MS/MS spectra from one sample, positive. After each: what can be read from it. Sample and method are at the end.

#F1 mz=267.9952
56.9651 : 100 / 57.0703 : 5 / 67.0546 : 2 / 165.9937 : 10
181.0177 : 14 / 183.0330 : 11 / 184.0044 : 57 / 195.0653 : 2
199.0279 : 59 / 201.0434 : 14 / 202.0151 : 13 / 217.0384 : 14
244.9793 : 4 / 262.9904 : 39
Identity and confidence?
Reads as calcium adduct ion (CaC9H10NO4S+). (p = 0.78). RT 342 s.

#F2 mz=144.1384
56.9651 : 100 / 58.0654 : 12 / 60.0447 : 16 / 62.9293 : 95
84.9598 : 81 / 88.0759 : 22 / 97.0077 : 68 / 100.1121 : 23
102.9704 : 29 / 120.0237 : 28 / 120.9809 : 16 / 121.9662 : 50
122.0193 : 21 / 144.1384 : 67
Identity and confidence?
Ion C8H18NO+, likely [M+H]+ of C8H17NO; structure open. Some main peaks are unassigned, so the spectrum may be mixed. RT 342 s.

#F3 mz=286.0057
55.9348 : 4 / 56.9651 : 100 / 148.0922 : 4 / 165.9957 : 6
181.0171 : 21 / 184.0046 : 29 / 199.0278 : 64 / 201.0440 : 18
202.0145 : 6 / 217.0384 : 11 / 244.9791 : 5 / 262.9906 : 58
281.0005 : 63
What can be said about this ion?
Reads as calcium adduct ion (CaC9H12NO5S+). (p = 0.69). RT 342 s.

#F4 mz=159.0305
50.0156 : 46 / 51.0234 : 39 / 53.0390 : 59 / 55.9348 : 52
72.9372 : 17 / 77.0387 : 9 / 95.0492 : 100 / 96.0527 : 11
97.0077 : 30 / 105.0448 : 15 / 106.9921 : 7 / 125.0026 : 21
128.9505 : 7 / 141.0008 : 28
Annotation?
Composition C6H8NO2S+; not identified further. The selected precursor is its M+1 isotope peak. (p = 0.98). RT 342 s.

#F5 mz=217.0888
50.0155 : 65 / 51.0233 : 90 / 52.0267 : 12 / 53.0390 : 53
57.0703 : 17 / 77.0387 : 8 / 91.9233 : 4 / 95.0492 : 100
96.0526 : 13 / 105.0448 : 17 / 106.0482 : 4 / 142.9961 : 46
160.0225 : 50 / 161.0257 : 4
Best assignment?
Ranked ion formulas (unconfirmed): C10H17O3S+ (score 0.24, explains 54%). Low-mass fragments fit 95.0492 C6H7O+, 57.0703 C4H9+, 53.0390 C4H5+, 51.0233 C4H3+. RT 343 s.

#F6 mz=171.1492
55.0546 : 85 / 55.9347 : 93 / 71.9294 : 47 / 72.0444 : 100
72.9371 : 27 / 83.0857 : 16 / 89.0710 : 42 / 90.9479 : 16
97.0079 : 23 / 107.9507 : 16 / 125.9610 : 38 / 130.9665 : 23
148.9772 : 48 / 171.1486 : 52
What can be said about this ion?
Ion C9H19N2O+, likely [M+H]+ of C9H18N2O; structure open. RT 345 s.

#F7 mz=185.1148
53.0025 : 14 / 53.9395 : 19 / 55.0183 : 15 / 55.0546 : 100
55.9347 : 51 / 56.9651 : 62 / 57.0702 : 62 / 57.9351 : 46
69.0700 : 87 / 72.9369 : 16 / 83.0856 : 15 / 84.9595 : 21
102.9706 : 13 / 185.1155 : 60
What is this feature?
Low-mass fragments fit 57.0702 C4H9+. RT 345 s.

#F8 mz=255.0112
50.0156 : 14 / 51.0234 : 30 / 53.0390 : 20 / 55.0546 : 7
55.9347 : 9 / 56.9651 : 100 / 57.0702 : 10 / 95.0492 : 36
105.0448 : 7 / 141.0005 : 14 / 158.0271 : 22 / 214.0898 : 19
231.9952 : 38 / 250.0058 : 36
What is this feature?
Low-mass fragments fit 53.0390 C4H5+, 51.0234 C4H3+. RT 346 s.

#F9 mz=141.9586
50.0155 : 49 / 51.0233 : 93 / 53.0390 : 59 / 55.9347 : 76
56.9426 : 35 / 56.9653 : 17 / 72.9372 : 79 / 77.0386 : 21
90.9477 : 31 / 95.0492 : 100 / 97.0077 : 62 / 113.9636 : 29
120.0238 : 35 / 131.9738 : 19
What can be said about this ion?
Reads as iron adduct ion (FeC3H4NO2+). (p = 0.97). RT 346 s.

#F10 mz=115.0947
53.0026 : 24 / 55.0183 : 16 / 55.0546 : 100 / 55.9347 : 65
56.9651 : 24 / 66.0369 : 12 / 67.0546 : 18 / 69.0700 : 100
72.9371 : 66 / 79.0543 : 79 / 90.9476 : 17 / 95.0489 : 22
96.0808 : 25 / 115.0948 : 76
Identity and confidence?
[M+H]+ of C6H11NO; best candidate, uncertain: Caprolactam, OC1=NCCCCC1. The selected precursor is its M+1 isotope peak. (p = 0.67). RT 346 s.

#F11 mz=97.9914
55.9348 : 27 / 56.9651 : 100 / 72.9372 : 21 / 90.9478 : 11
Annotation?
Reads as inorganic or metal-containing ion. (p = 0.80). RT 346 s.

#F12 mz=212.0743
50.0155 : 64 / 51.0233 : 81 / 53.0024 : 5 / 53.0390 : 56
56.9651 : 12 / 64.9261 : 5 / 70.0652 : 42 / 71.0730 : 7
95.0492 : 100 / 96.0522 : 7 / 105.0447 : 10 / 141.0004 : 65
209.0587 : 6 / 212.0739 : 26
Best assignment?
Tentative composition C10H14NO2S+. (p = 0.54). RT 347 s.
Assigned peaks: 50.0155 C4H2+• | 51.0233 C4H3+ | 53.0024 C3HO+ | 53.0390 C4H5+ | 70.0652 C4H8N+ | 95.0492 C6H7O+ | 141.0004 C6H5O2S+ loss of C4H9N | 212.0739 C10H14NO2S+ (precursor)
Ranked candidates for C10H13NO2S [M+H]+: 1-(benzenesulfonyl)pyrrolidine, O=S(=O)(c1ccccc1)N1CCCC1: 0.44 | not listed: 0.56

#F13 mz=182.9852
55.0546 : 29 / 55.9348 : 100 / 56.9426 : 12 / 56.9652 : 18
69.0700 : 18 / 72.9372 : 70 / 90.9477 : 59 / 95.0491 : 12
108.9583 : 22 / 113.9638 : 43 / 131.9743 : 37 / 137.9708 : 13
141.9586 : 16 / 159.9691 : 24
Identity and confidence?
Reads as inorganic or metal-containing ion. (p = 0.80). RT 347 s.

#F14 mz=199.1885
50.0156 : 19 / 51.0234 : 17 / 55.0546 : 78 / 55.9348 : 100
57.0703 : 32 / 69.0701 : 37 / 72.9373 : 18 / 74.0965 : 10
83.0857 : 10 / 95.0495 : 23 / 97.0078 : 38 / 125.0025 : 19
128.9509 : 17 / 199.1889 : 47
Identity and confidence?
Low-mass fragments fit 74.0965 C4H12N+. RT 348 s.

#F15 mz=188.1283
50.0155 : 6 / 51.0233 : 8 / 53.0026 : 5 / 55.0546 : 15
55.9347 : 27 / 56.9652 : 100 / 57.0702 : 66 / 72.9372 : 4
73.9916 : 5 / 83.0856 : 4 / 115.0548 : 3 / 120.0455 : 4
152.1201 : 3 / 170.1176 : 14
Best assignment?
Tentative composition C9H18NO3+. Some main peaks are unassigned, so the spectrum may be mixed. RT 348 s.

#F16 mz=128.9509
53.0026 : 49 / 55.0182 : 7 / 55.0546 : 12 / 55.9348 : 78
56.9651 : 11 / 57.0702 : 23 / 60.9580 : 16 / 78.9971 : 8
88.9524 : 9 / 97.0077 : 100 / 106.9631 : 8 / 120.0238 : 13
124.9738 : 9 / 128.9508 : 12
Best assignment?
Reads as iron adduct ion (FeC2H3NO2+). (p = 0.97). RT 349 s.

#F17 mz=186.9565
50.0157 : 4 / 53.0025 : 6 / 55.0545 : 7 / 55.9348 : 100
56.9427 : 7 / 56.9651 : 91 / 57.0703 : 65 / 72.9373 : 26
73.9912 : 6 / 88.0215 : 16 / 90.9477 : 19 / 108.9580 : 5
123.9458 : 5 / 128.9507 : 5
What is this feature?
Reads as inorganic or metal-containing ion. (p = 0.80). RT 349 s.

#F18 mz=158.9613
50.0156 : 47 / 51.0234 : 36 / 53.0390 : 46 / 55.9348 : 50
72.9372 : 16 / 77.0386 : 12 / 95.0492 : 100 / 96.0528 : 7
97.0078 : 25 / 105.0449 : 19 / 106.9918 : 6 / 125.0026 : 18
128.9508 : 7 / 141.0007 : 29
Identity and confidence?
No confident match or formula. RT 350 s.

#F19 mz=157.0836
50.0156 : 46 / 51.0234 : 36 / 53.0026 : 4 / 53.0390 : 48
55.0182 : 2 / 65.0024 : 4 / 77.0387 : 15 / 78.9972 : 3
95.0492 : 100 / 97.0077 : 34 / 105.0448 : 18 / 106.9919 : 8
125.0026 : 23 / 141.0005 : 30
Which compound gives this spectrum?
Tentative composition C6H14NaO3+. This spectrum alone may not be enough to confirm it. RT 350 s.

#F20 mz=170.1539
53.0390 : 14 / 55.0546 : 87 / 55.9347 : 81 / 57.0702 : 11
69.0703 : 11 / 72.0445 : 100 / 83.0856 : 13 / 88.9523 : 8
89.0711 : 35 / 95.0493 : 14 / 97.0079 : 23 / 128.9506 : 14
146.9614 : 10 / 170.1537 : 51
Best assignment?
Ion C10H20NO+, likely [M+H]+ of C10H19NO; structure open. (p = 0.79). RT 351 s.
Assigned peaks: 53.0390 C4H5+ | 55.0546 C4H7+ | 57.0702 C4H9+ | 69.0703 C5H9+ | 72.0445 C3H6NO+ loss of C7H14 | 83.0856 C6H11+ loss of C4H9NO | 170.1537 C10H20NO+ (precursor)

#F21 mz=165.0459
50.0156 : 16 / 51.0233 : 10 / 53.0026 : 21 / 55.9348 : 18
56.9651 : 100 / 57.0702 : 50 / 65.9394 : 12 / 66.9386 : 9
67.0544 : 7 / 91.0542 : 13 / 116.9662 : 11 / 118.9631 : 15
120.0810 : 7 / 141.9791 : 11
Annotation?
Low-mass fragments fit 91.0542 C7H7+, 51.0233 C4H3+. RT 351 s.

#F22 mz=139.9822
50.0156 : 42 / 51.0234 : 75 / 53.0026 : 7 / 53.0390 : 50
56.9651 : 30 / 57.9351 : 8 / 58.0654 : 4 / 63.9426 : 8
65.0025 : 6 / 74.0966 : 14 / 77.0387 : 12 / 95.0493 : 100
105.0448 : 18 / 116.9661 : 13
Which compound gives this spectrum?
No annotation. RT 351 s.

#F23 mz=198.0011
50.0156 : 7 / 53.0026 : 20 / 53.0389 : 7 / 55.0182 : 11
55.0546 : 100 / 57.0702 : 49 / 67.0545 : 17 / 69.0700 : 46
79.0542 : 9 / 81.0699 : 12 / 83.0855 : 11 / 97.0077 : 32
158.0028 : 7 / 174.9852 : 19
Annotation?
No confident match or formula. RT 351 s.

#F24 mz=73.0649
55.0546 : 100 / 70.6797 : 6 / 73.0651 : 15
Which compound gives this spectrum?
Ion C4H9O+, likely [M+H]+ of C4H8O; structure open. This scan alone may not settle the call. (p = 0.89). RT 352 s.
Assigned peaks: 55.0546 C4H7+ loss of H2O | 73.0651 C4H9O+ (precursor)
Ranked candidates for C4H8O [M+H]+: 2-methylpropanal, CC(C)C=O: 0.20 | 3-Buten-1-ol, C=CCCO: 0.09 | Cyclobutanol, OC1CCC1: 0.09 | Butanone, CCC(C)=O: 0.07 | not listed: 0.55

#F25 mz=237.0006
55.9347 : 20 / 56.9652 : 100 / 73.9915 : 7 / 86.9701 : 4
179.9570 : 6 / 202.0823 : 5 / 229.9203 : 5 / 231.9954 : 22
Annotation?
Reads as inorganic or metal-containing ion. (p = 0.80). RT 352 s.

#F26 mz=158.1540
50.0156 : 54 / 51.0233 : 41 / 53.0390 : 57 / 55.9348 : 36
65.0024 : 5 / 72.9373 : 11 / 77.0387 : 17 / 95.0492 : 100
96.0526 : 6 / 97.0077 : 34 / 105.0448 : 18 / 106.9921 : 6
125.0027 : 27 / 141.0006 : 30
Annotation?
Tentative composition C9H20NO+. This spectrum alone may not be enough to confirm it. Some main peaks are unassigned, so the spectrum may be mixed. RT 352 s.

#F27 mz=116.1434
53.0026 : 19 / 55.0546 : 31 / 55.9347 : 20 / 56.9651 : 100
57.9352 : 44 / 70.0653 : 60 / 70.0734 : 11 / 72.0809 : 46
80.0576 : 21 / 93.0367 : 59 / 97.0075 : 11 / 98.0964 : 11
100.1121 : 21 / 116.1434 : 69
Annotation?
Low-mass fragments fit 100.1121 C6H14N+, 72.0809 C4H10N+. RT 353 s.

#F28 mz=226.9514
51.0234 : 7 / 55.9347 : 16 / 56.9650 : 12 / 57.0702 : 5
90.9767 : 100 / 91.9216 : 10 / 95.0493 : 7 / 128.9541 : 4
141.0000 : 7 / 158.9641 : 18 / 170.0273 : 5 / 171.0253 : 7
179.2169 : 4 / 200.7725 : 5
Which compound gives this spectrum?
Reads as inorganic or metal-containing ion. (p = 0.65). RT 353 s.

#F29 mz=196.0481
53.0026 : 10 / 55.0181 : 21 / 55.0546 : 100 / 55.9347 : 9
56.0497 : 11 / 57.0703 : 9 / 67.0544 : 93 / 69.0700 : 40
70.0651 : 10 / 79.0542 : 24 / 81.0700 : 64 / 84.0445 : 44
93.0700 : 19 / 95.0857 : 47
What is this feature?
Low-mass fragments fit 84.0445 C4H6NO+, 56.0497 C3H6N+, 55.0181 C3H3O+. RT 356 s.

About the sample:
Organism: Homo sapiens
Instrument: Q Exactive
Clinical group: first episode psychosis
Material: plasma
Title: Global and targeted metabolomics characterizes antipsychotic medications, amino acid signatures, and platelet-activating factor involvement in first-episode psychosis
